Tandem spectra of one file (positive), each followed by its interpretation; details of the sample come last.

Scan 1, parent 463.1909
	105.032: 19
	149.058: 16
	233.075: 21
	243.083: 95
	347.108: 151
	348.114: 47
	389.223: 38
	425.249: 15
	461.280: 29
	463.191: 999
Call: Ion C22H32NaO9+, likely [M+Na]+ of C22H32O9; structure open. A better scan would help confirm this. Eluted at 323 s.
Peak assignments: 149.058 = C7H10NaO2+; 347.108 = C16H20NaO7+ (C6H12O2 lost); 463.191 = precursor

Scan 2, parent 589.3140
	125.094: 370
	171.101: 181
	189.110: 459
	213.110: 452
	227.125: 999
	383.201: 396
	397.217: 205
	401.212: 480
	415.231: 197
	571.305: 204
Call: Mass differences fit H2O to 571.305. Eluted at 338 s.

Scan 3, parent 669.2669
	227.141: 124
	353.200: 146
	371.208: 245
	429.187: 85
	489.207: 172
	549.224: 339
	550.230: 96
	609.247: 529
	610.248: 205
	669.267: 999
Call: Ion formula probably C30H46NaO15+. A better scan would help confirm this. Eluted at 325 s.
Peak assignments: 353.200 = C19H29O6+; 429.187 = C22H30NaO7+; 489.207 = C24H34NaO9+ (C6H12O6 lost); 549.224 = C24H37O14+ (C6H9NaO lost); 609.247 = C28H42NaO13+ (C2H4O2 lost); 669.267 = precursor

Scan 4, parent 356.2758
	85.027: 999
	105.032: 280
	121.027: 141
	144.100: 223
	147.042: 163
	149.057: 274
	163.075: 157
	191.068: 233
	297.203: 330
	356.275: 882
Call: Mass differences fit C3H9N to 297.203. Eluted at 339 s.

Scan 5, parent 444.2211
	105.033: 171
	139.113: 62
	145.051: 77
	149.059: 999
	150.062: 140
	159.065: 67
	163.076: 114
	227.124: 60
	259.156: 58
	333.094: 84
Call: Ion C21H34NO9+, likely [M+NH4]+ of C21H30O9; structure open. A better scan would help confirm this. Eluted at 304 s.
Peak assignments: 105.033 = C7H5O+; 139.113 = C9H15O+; 145.051 = C6H9O4+; 149.059 = C9H9O2+; 159.065 = C7H11O4+; 163.076 = C10H11O2+; 259.156 = C13H23O5+ (C8H11NO4 lost)

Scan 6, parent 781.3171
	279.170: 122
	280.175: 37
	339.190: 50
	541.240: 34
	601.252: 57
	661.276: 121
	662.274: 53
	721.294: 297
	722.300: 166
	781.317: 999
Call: Mass differences fit C2H4O2 to 721.294, C6H12O6 to 601.252. Eluted at 340 s.

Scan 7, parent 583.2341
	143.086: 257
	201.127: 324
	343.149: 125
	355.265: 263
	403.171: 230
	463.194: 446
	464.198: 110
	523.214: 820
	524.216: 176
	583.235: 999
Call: Ion formula probably C26H40NaO13+. Eluted at 303 s.
Peak assignments: 143.086 = C11H11+; 343.149 = C18H24NaO5+; 403.171 = C20H28NaO7+ (C6H12O6 lost); 523.214 = C24H36NaO11+ (C2H4O2 lost); 583.235 = precursor

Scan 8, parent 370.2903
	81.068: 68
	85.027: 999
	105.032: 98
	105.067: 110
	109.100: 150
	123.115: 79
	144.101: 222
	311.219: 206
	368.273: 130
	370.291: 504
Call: Mass differences fit C3H9N to 311.219. Eluted at 357 s.

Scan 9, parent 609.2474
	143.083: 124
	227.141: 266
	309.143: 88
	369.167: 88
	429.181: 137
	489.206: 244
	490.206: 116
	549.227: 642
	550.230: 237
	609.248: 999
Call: Ion C28H42NaO13+, likely [M+Na]+ of C28H42O13; structure open. A better scan would help confirm this. Eluted at 319 s.
Peak assignments: 369.167 = C20H26NaO5+; 429.181 = C20H29O10+ (C8H13NaO3 lost); 489.206 = C24H34NaO9+ (C4H8O4 lost); 549.227 = C26H38NaO11+ (C2H4O2 lost); 609.248 = precursor

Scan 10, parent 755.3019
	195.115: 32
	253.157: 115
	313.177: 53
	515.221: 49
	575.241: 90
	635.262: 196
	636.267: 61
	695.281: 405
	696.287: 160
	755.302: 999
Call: Ion formula probably C34H52NaO17+. Eluted at 330 s.

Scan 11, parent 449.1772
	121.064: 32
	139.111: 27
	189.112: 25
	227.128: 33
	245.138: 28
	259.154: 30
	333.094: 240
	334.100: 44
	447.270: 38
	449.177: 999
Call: Ion formula probably C21H30NaO9+. A better scan would help confirm this. Eluted at 303 s.
Peak assignments: 189.112 = C9H17O4+; 333.094 = C15H18NaO7+ (C6H12O2 lost); 449.177 = precursor

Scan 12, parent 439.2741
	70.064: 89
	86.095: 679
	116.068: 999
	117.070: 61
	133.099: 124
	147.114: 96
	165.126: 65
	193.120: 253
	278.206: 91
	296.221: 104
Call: Small ions: 86.095 C5H12N+, 70.064 C4H8N+. Possible markers: 86.095 (leucine or isoleucine immonium). Eluted at 344 s.

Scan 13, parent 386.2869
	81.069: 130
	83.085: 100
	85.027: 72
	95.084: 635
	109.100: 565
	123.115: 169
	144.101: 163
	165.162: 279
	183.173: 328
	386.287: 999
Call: Ion C21H40NO5+, likely [M+H]+ of C21H39NO5; structure open. Eluted at 327 s.
Peak assignments: 81.069 = C6H9+; 83.085 = C6H11+; 85.027 = C4H5O2+; 95.084 = C7H11+; 109.100 = C8H13+; 123.115 = C9H15+; 144.101 = C7H14NO2+; 165.162 = C12H21+; 183.173 = C12H23O+; 386.287 = precursor

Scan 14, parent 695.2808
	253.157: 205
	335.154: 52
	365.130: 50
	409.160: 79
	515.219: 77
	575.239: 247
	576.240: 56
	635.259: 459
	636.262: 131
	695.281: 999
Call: Mass differences fit C2H4O2 to 635.259, C6H12O6 to 515.219. Eluted at 331 s.

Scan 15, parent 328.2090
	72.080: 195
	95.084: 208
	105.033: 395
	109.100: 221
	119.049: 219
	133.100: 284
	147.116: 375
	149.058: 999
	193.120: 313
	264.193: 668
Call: Composition C17H30NO5+; not identified further. A better scan would help confirm this. Eluted at 328 s.
Peak assignments: 72.080 = C4H10N+; 95.084 = C7H11+; 105.033 = C7H5O+; 109.100 = C8H13+; 119.049 = C8H7O+; 133.100 = C10H13+ (C7H17NO5 lost); 147.116 = C11H15+ (C6H15NO5 lost); 149.058 = C9H9O2+ (C8H21NO3 lost)

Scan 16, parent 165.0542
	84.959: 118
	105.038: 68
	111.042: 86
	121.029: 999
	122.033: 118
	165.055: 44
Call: Composition C9H9O3+; not identified further. A better scan would help confirm this. Eluted at 309 s.
Peak assignments: 121.029 = C7H5O2+ (C2H4O lost); 165.055 = precursor

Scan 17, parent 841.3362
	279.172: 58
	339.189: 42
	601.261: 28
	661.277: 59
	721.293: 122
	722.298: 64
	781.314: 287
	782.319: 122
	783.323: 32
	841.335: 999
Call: Mass differences fit C2H4O2 to 781.314, C6H12O6 to 661.277. Eluted at 345 s.

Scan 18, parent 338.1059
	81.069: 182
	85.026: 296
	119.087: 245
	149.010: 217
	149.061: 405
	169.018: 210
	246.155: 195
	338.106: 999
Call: Tentatively Diethylene glycol dibenzoate, O=C(OCCOCCOC(=O)c1ccccc1)c1ccccc1 (C18H18O5, [M+Na]+). What was isolated is the M+1 isotope of that ion. Eluted at 322 s.

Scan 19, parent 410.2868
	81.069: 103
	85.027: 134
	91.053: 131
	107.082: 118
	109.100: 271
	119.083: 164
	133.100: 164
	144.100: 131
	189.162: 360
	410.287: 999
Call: Composition C23H40NO5+; not identified further. A better scan would help confirm this. Eluted at 333 s.

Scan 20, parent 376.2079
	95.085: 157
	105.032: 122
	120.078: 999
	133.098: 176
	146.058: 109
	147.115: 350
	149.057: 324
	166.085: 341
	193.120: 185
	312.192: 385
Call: Ion formula probably C21H30NO5+. Likely class: Carboxylic acids and derivatives. A better scan would help confirm this. Eluted at 345 s.
Peak assignments: 95.085 = C7H11+

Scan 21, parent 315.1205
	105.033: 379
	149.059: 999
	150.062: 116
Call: [M+H]+ of C18H18O5, probably Diethylene glycol dibenzoate, O=C(OCCOCCOC(=O)c1ccccc1)c1ccccc1. A better scan would help confirm this. Eluted at 322 s.
Peak assignments: 105.033 = C7H5O+ benzoyl; 149.059 = C9H9O2+ (piece *CCOC(=O)c1ccccc1)
Candidates for C18H18O5 [M+H]+, with the chance of each: Diethylene glycol dibenzoate, O=C(OCCOCCOC(=O)c1ccccc1)c1ccccc1 (0.82); other (0.18)

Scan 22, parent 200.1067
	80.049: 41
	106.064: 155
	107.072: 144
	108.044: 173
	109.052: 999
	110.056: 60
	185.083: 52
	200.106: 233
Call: Tentatively 3-(4-methylanilino)phenol, Cc1ccc(Nc2cccc(O)c2)cc1 or a related isomer (C13H13NO, [M+H]+). Likely class: Benzene and substituted derivatives. Eluted at 305 s.
Peak assignments: 80.049 = C5H6N+ (C8H8O lost); 106.064 = C7H8N+ (C6H6O lost); 108.044 = C6H6NO+ (C7H8 lost); 200.106 = precursor

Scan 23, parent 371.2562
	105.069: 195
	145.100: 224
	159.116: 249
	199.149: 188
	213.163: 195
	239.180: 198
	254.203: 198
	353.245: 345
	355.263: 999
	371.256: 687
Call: Ion formula probably C24H35O3+. Eluted at 311 s.
Peak assignments: 105.069 = C8H9+; 159.116 = C12H15+; 199.149 = C15H19+ (C9H16O3 lost); 213.163 = C16H21+ (C8H14O3 lost); 239.180 = C18H23+ (C6H12O3 lost); 353.245 = C24H33O2+ (H2O lost); 371.256 = precursor

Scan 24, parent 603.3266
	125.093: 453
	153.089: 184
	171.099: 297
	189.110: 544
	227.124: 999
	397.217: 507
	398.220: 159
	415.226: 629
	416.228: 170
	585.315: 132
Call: Ion formula probably C30H49O12+. What was isolated is the M+2 isotope of that ion. Eluted at 350 s.

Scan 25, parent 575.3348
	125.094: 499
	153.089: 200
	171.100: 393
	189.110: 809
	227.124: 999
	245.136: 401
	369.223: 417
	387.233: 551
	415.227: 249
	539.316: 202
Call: Mass differences fit 2 H2O to 539.316. Eluted at 344 s.

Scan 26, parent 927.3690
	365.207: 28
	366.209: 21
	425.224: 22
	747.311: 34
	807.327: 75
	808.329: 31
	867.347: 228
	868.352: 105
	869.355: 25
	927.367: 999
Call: Mass differences fit C2H4O2 to 867.347, C6H12O6 to 747.311. Eluted at 352 s.

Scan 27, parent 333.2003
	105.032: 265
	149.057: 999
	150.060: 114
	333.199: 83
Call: Ion formula probably C18H30NaO4+. This ion alone may not settle the call. Eluted at 356 s.
Peak assignments: 105.032 = C5H6NaO+; 149.057 = C7H10NaO2+ (C11H20O2 lost)

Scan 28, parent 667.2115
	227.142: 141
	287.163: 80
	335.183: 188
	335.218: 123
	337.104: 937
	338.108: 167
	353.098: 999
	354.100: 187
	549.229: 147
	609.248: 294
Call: Ranked ion formulas (unconfirmed): C28H35N4O15+ (score 0.09, explains 90%). Eluted at 315 s.

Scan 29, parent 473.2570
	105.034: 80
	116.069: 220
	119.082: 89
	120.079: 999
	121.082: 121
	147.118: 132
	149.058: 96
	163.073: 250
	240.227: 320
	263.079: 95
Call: Unknown. Eluted at 348 s.

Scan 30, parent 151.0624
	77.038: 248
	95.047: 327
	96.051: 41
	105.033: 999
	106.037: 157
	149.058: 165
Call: Ion C6H7N4O+, likely [M+H]+ of C6H6N4O; structure open. A better scan would help confirm this. Eluted at 360 s.

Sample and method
Source: Homo sapiens
MS platform: maXis
Preparation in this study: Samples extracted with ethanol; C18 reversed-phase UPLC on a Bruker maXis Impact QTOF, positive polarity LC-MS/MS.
Clinical group: healthy late preterm infant
Material: feces
Method: C18 RP-UPLC maXis Impact positive mode
Accession: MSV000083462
